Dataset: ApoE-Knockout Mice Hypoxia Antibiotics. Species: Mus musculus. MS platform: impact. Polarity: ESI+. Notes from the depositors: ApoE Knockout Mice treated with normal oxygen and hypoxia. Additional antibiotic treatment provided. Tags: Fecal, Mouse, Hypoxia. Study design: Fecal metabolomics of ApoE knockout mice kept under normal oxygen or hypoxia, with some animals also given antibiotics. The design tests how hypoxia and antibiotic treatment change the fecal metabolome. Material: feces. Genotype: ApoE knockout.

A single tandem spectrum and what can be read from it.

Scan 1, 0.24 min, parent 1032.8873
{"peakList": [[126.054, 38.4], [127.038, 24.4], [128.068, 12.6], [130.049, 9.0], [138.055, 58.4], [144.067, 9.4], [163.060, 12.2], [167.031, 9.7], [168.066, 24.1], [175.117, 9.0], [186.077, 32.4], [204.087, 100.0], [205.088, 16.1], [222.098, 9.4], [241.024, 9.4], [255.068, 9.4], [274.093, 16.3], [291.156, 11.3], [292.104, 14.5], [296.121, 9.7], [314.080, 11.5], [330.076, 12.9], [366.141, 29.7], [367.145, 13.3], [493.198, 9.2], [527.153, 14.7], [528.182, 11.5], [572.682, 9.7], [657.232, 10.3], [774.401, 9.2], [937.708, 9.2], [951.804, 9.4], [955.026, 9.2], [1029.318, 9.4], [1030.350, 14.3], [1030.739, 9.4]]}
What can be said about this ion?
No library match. Formula: undetermined. Fragments with one fitting formula: 168.066 C8H10NO3+, 138.055 C7H8NO2+.
